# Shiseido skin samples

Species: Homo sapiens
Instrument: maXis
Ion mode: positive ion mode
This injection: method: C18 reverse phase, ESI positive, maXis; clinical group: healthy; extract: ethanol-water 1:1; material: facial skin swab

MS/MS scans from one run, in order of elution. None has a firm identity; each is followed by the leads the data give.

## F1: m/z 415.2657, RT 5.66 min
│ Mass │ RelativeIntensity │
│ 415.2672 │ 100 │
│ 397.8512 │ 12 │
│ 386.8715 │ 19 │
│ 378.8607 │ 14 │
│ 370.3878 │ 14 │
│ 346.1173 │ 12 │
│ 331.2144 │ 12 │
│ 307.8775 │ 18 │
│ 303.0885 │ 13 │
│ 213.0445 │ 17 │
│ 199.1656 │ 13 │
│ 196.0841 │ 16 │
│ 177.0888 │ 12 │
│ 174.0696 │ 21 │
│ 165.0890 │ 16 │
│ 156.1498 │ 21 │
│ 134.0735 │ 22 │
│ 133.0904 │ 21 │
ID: The ion is C20H40NaO7+. This ion alone may not settle the call.

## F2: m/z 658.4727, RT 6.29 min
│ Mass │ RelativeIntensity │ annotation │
│ 658.4774 │ 64 │ C32H68NO12+ precursor │
│ 642.4407 │ 6 │ C31H64NO12+ loss of CH4 │
│ 641.4463 │ 14 │ C32H65O12+ loss of NH3 │
│ 228.2040 │ 15 │  │
│ 227.1996 │ 100 │ C14H27O2+ │
│ 89.0620 │ 3 │  │
ID: [M+NH4]+ of C32H64O12; probably CCCCCCCCCCCC(=O)OCCOCCOCCOCCOCCOCCOCCOCCOCCOCCO or a near isomer. Likely class: Fatty Acyls.
Candidates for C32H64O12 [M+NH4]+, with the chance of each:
CCCCCCCCCCCC(=O)OCCOCCOCCOCCOCCOCCOCCOCCOCCOCCO 72%
other 28%

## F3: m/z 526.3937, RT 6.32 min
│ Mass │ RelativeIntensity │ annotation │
│ 526.3993 │ 26 │ C26H56NO9+ precursor │
│ 511.3730 │ 5 │  │
│ 510.3889 │ 5 │  │
│ 510.3602 │ 5 │ C25H52NO9+ loss of CH4 │
│ 509.3687 │ 20 │ C26H53O9+ loss of NH3 │
│ 445.2774 │ 4 │  │
│ 244.1606 │ 3 │  │
│ 243.1615 │ 3 │  │
│ 229.2039 │ 4 │  │
│ 228.2023 │ 7 │  │
│ 227.1996 │ 100 │ C14H27O2+ │
│ 177.1563 │ 3 │  │
│ 171.1380 │ 4 │ C10H19O2+ │
│ 85.1021 │ 3 │  │
ID: Best ion formula, uncertain: C26H56NO9+. This ion alone may not settle the call.

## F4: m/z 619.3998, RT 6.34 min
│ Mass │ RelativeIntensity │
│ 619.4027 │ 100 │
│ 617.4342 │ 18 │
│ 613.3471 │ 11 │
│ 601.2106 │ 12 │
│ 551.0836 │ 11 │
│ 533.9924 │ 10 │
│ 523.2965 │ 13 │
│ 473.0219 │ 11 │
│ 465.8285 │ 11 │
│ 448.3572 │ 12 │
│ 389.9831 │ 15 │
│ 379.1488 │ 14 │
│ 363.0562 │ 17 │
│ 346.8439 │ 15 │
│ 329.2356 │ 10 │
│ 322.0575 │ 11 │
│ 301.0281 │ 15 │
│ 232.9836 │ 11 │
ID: Best ion formula, uncertain: C30H60NaO11+. This ion alone may not settle the call.

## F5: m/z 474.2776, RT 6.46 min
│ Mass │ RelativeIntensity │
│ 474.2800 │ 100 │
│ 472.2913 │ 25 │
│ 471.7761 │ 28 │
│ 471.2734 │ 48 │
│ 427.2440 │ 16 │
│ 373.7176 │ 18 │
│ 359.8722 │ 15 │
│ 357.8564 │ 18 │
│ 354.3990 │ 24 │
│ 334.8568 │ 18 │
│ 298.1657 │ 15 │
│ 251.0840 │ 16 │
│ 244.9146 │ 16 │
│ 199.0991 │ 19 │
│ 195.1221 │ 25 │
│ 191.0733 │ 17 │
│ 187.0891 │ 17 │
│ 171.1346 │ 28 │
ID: Formula: undetermined. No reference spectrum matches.

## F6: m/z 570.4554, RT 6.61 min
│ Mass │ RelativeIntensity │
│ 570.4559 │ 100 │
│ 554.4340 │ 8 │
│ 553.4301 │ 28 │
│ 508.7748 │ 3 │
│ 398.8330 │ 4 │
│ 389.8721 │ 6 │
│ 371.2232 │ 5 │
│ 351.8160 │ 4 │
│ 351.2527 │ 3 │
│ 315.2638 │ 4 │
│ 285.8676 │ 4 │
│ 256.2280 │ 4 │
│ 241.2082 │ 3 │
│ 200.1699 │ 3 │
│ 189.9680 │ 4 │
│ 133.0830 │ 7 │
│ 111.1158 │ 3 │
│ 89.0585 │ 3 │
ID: Losses from the precursor: NH3 to 553.4301. By mass alone: 111.1158 C8H15+, 89.0585 C4H9O2+. Formula: undetermined. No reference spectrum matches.

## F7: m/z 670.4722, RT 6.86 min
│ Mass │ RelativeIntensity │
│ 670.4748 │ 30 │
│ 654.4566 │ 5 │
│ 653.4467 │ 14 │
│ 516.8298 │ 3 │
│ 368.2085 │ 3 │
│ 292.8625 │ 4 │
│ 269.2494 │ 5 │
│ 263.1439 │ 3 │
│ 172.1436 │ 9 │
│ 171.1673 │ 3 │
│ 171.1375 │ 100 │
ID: Losses from the precursor: NH3 to 653.4467. Ranked ion formulas (unconfirmed): C40H64NO7+ (score 0.16, explains 67%). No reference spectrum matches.

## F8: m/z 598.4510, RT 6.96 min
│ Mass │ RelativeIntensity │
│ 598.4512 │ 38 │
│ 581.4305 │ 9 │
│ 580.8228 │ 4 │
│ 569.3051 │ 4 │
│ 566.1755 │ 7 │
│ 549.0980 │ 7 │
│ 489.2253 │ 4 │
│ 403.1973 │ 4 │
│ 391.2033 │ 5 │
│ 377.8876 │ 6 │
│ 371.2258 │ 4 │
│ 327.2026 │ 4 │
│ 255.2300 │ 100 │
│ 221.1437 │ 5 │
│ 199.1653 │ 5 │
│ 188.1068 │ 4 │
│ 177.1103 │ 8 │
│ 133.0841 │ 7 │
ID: Ranked ion formulas (unconfirmed): C30H64NO10+ (score 0.14, explains 51%). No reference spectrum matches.

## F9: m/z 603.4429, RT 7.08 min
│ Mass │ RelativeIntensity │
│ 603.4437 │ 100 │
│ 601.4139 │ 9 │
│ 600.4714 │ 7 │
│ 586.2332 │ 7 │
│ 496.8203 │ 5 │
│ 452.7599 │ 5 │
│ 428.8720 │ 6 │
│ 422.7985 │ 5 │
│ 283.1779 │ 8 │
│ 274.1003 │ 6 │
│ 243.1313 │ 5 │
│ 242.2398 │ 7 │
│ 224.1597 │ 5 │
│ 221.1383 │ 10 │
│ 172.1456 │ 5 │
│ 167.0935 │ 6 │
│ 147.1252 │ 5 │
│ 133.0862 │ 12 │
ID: Best ion formula, uncertain: C31H64NaO9+. This ion alone may not settle the call.

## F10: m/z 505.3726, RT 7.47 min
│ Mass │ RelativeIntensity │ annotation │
│ 503.8136 │ 9 │  │
│ 502.8098 │ 12 │  │
│ 502.3107 │ 7 │  │
│ 487.3622 │ 11 │ C27H51O7+ loss of H2O │
│ 467.3461 │ 8 │  │
│ 443.3340 │ 11 │ C25H47O6+ loss of C2H6O2 │
│ 442.8226 │ 7 │  │
│ 366.1499 │ 10 │  │
│ 361.3714 │ 8 │  │
│ 355.2789 │ 7 │  │
│ 289.1956 │ 9 │  │
│ 200.1741 │ 22 │  │
│ 199.1678 │ 100 │ C12H23O2+ │
│ 189.1615 │ 7 │  │
│ 173.1493 │ 13 │  │
│ 172.1425 │ 12 │  │
│ 171.1378 │ 76 │ C10H19O2+ │
│ 127.1093 │ 9 │  │
ID: Best ion formula, uncertain: C27H53O8+.

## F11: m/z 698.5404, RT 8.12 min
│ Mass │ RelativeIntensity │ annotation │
│ 698.5364 │ 55 │ C36H76NO11+ precursor │
│ 696.5314 │ 16 │  │
│ 681.5295 │ 15 │  │
│ 642.5773 │ 8 │  │
│ 548.3947 │ 10 │  │
│ 541.3088 │ 10 │  │
│ 529.3525 │ 10 │ C25H53O11+ loss of C11H23N │
│ 518.5474 │ 10 │  │
│ 444.7600 │ 9 │  │
│ 396.8584 │ 10 │  │
│ 387.2914 │ 11 │  │
│ 348.7239 │ 11 │  │
│ 312.3021 │ 9 │  │
│ 311.2927 │ 100 │ C20H39O2+ │
│ 309.2770 │ 15 │ C20H37O2+ │
│ 199.1692 │ 39 │ C12H23O2+ │
│ 177.1141 │ 8 │ C8H17O4+ │
│ 171.1383 │ 35 │ C10H19O2+ │
ID: Best ion formula, uncertain: C36H76NO11+.
Candidates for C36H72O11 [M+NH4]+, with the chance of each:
CCCCCCCCCCCCCCCCCC(=O)OCCOCCOCCOCCOCCOCCOCCOCCOCCO 44%
other 56%

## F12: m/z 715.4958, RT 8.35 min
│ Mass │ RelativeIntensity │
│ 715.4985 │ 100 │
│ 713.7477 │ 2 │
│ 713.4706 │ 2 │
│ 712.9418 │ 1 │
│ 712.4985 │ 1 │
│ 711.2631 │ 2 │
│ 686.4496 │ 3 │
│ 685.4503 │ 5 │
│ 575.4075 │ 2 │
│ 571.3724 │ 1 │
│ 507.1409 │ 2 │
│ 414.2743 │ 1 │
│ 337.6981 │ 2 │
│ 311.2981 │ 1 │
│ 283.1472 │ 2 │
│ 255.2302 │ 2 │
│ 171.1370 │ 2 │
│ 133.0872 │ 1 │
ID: Ranked ion formulas (unconfirmed): C46H67O6+ (score 0.08, explains 59%). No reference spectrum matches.
